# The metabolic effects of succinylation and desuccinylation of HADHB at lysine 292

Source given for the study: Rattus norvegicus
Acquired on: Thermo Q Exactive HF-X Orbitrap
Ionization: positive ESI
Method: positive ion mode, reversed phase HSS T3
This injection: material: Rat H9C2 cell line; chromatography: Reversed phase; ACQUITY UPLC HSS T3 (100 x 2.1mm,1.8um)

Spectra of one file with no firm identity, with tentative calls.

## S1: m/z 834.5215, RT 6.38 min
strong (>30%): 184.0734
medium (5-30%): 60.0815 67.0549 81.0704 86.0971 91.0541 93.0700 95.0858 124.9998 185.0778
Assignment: Best ion formula, uncertain: C44H78NNaO10P+. Another ion of the same compound would help confirm this. Estimated probability 0.80.
Peak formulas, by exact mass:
  95.0858: C7H11+
  93.0700: C7H9+
  91.0541: C7H7+
  86.0971: C5H12N+
  81.0704: C6H9+
  67.0549: C5H7+
  60.0815: C3H10N+

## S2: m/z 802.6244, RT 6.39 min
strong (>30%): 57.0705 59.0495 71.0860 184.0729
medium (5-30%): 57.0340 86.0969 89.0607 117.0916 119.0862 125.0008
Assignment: Fragments with one fitting formula: 119.0862 C9H11+, 117.0916 C6H13O2+, 86.0969 C5H12N+, 71.0860 C5H11+, 59.0495 C3H7O+, 57.0705 C4H9+, 57.0340 C3H5O+.

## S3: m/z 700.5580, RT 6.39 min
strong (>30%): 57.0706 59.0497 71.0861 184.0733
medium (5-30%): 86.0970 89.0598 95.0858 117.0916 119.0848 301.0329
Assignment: Fragments with one fitting formula: 117.0916 C6H13O2+, 95.0858 C7H11+, 89.0598 C4H9O2+, 86.0970 C5H12N+, 71.0861 C5H11+, 59.0497 C3H7O+, 57.0706 C4H9+.

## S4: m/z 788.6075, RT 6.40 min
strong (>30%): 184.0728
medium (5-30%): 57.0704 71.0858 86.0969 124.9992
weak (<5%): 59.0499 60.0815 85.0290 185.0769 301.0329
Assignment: Fragments with one fitting formula: 86.0969 C5H12N+, 71.0858 C5H11+, 57.0704 C4H9+.

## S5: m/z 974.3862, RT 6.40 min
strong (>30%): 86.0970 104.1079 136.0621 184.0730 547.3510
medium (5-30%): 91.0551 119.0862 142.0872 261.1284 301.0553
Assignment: Fragments with one fitting formula: 119.0862 C9H11+, 91.0551 C7H7+, 86.0970 C5H12N+. Often a marker: 91.0551 (benzyl or tropylium); isomers are possible.

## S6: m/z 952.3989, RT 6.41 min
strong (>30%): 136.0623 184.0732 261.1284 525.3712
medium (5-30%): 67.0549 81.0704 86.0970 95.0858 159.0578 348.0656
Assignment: Fragments with one fitting formula: 95.0858 C7H11+, 86.0970 C5H12N+, 81.0704 C6H9+, 67.0549 C5H7+.

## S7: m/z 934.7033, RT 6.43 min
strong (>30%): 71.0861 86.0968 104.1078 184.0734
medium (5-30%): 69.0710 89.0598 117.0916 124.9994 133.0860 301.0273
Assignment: Fragments with one fitting formula: 133.0860 C6H13O3+, 117.0916 C6H13O2+, 104.1078 C5H14NO+, 89.0598 C4H9O2+, 86.0968 C5H12N+, 71.0861 C5H11+. Often a marker: 104.1078 (choline); isomers are possible.

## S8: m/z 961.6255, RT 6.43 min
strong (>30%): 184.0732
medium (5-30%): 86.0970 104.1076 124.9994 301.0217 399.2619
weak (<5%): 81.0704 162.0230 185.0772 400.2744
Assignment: Fragments with one fitting formula: 104.1076 C5H14NO+, 86.0970 C5H12N+. Often a marker: 104.1076 (choline); isomers are possible.

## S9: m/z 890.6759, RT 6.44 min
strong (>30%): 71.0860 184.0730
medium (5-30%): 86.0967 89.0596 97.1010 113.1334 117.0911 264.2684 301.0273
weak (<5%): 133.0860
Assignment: Fragments with one fitting formula: 117.0911 C6H13O2+, 113.1334 C8H17+, 97.1010 C7H13+, 89.0596 C4H9O2+, 86.0967 C5H12N+, 71.0860 C5H11+.

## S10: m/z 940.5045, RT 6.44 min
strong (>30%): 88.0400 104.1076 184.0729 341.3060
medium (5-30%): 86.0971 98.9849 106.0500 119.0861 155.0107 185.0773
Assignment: Fragments with one fitting formula: 119.0861 C9H11+, 106.0500 C3H8NO3+, 104.1076 C5H14NO+, 88.0400 C3H6NO2+, 86.0971 C5H12N+. Often a marker: 104.1076 (choline); isomers are possible.

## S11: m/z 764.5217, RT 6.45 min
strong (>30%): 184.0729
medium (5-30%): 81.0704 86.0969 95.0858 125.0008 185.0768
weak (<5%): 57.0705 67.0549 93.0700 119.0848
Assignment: Best ion formula, uncertain: C43H75NO8P+. Estimated probability 0.76.
Peak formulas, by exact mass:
  184.0729: C5H15NO4P+
  125.0008: C2H6O4P+
  119.0848: C9H11+
  95.0858: C7H11+
  93.0700: C7H9+
  86.0969: C5H12N+
  81.0704: C6H9+
  67.0549: C5H7+
  57.0705: C4H9+

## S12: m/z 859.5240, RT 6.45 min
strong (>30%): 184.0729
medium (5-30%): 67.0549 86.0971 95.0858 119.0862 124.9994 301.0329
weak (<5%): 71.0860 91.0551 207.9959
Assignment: Fragments with one fitting formula: 119.0862 C9H11+, 95.0858 C7H11+, 86.0971 C5H12N+, 67.0549 C5H7+.

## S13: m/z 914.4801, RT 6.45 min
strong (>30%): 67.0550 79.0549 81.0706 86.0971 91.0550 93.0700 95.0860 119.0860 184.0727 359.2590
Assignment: Fragments with one fitting formula: 119.0860 C9H11+, 95.0860 C7H11+, 93.0700 C7H9+, 91.0550 C7H7+, 86.0971 C5H12N+, 81.0706 C6H9+, 79.0549 C6H7+, 67.0550 C5H7+. Often a marker: 91.0550 (benzyl or tropylium); isomers are possible.

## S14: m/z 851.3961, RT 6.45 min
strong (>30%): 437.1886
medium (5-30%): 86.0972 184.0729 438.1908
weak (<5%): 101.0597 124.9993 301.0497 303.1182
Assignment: Best ion formula, uncertain: C48H60NaO12+. Estimated probability 0.73.
Ranked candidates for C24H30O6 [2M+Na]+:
  Eplerenone, COC(=O)C1CC2=CC(=O)CCC2(C)C23OC2CC2(C)C(CCC24CCC(=O)O4)C13, p=30%
  none of these, p=70%
Peak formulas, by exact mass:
  184.0729: C9H12O4+•

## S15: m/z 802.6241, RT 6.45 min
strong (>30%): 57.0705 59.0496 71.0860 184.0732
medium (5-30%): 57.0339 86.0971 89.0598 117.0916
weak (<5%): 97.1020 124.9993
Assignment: Fragments with one fitting formula: 117.0916 C6H13O2+, 89.0598 C4H9O2+, 86.0971 C5H12N+, 71.0860 C5H11+, 59.0496 C3H7O+, 57.0705 C4H9+, 57.0339 C3H5O+.

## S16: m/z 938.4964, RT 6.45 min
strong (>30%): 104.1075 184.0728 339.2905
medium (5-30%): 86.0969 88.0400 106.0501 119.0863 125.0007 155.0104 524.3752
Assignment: Fragments with one fitting formula: 119.0863 C9H11+, 106.0501 C3H8NO3+, 104.1075 C5H14NO+, 88.0400 C3H6NO2+, 86.0969 C5H12N+. Often a marker: 104.1075 (choline); isomers are possible.

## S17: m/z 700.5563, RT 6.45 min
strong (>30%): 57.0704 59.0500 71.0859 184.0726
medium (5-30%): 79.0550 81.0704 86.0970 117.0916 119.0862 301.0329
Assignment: Fragments with one fitting formula: 119.0862 C9H11+, 117.0916 C6H13O2+, 86.0970 C5H12N+, 81.0704 C6H9+, 79.0550 C6H7+, 71.0859 C5H11+, 57.0704 C4H9+.

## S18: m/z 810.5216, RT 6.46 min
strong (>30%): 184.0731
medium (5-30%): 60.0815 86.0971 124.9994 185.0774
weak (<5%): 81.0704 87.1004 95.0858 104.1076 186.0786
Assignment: Best ion formula, uncertain: C42H78NNaO10P+. Another ion of the same compound would help confirm this. Estimated probability 0.82.
Peak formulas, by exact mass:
  86.0971: C5H12N+
  60.0815: C3H10N+

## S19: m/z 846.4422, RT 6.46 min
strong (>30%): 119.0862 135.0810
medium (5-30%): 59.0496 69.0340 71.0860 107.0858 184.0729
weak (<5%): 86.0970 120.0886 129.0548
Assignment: Best ion formula, uncertain: C48H64NO12+. Another ion of the same compound would help confirm this. Estimated probability 0.71.
Peak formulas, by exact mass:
  184.0729: C9H12O4+•
  135.0810: C9H11O+
  119.0862: C9H11+
  107.0858: C8H11+
  71.0860: C5H11+
  69.0340: C4H5O+
  59.0496: C3H7O+

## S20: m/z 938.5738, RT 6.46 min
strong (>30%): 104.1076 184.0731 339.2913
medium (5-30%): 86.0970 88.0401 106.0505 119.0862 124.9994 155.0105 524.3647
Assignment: Fragments with one fitting formula: 119.0862 C9H11+, 106.0505 C3H8NO3+, 104.1076 C5H14NO+, 88.0401 C3H6NO2+, 86.0970 C5H12N+. Often a marker: 104.1076 (choline); isomers are possible.

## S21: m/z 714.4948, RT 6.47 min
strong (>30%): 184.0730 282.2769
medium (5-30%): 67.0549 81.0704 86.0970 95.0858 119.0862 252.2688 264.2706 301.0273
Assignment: Fragments with one fitting formula: 119.0862 C9H11+, 95.0858 C7H11+, 86.0970 C5H12N+, 81.0704 C6H9+, 67.0549 C5H7+.

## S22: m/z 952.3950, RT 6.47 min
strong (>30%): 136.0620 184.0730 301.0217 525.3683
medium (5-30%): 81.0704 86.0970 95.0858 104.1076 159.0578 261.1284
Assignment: Fragments with one fitting formula: 136.0620 C5H6N5+, 104.1076 C5H14NO+, 95.0858 C7H11+, 86.0970 C5H12N+, 81.0704 C6H9+. Often a marker: 136.0620 (protonated adenine), 104.1076 (choline); isomers are possible.

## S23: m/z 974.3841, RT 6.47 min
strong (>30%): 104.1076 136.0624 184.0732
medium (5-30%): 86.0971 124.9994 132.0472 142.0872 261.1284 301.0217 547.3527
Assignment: Fragments with one fitting formula: 104.1076 C5H14NO+, 86.0971 C5H12N+. Often a marker: 104.1076 (choline); isomers are possible.

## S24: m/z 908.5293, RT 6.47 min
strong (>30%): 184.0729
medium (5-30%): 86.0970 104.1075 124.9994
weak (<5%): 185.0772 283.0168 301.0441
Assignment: Fragments with one fitting formula: 104.1075 C5H14NO+, 86.0970 C5H12N+. Often a marker: 104.1075 (choline); isomers are possible.

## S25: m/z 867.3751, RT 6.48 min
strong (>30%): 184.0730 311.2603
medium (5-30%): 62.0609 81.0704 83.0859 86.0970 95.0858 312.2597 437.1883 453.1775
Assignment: Fragments with one fitting formula: 95.0858 C7H11+, 86.0970 C5H12N+, 83.0859 C6H11+, 81.0704 C6H9+, 62.0609 C2H8NO+.

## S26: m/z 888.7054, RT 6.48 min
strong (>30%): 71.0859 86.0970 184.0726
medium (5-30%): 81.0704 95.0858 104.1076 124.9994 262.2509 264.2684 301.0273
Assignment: Fragments with one fitting formula: 104.1076 C5H14NO+, 95.0858 C7H11+, 86.0970 C5H12N+, 81.0704 C6H9+, 71.0859 C5H11+.

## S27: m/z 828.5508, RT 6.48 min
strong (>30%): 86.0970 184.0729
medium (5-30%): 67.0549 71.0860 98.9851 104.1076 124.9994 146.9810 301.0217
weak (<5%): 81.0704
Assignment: Best ion formula, uncertain: C46H80NNaO8P+. Estimated probability 0.75.
Peak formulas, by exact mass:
  146.9810: C2H5NaO4P+
  104.1076: C5H14NO+
  86.0970: C5H12N+
  81.0704: C6H9+
  71.0860: C5H11+
  67.0549: C5H7+

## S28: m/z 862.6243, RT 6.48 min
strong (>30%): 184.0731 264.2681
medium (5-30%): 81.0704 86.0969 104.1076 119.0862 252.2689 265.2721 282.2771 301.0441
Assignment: Fragments with one fitting formula: 119.0862 C9H11+, 104.1076 C5H14NO+, 86.0969 C5H12N+, 81.0704 C6H9+.

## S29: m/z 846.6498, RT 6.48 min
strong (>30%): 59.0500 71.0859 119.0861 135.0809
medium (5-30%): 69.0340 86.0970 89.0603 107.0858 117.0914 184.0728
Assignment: Fragments with one fitting formula: 135.0809 C9H11O+, 119.0861 C9H11+, 117.0914 C6H13O2+, 107.0858 C8H11+, 89.0603 C4H9O2+, 86.0970 C5H12N+, 71.0859 C5H11+, 69.0340 C4H5O+.

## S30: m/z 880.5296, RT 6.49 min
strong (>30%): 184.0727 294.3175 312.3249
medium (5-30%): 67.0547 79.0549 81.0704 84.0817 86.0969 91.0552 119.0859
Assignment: Fragments with one fitting formula: 119.0859 C9H11+, 86.0969 C5H12N+, 81.0704 C6H9+, 79.0549 C6H7+, 67.0547 C5H7+.

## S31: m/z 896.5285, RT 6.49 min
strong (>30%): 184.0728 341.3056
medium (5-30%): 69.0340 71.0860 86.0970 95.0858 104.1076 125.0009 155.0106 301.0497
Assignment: Fragments with one fitting formula: 104.1076 C5H14NO+, 95.0858 C7H11+, 86.0970 C5H12N+, 71.0860 C5H11+, 69.0340 C4H5O+.

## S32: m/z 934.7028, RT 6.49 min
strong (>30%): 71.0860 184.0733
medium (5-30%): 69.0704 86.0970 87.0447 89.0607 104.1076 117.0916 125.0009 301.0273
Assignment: Fragments with one fitting formula: 117.0916 C6H13O2+, 104.1076 C5H14NO+, 87.0447 C4H7O2+, 86.0970 C5H12N+, 71.0860 C5H11+, 69.0704 C5H9+. Often a marker: 104.1076 (choline); isomers are possible.

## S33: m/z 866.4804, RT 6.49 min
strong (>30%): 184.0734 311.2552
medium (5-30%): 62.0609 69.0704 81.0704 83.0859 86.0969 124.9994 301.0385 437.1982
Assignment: Fragments with one fitting formula: 86.0969 C5H12N+, 83.0859 C6H11+, 81.0704 C6H9+, 69.0704 C5H9+, 62.0609 C2H8NO+.

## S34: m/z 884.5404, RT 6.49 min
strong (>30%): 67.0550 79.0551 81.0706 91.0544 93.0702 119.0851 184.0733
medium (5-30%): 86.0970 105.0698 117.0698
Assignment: Fragments with one fitting formula: 119.0851 C9H11+, 117.0698 C9H9+, 105.0698 C8H9+, 93.0702 C7H9+, 91.0544 C7H7+, 86.0970 C5H12N+, 81.0706 C6H9+, 67.0550 C5H7+. Often a marker: 91.0544 (benzyl or tropylium); isomers are possible.
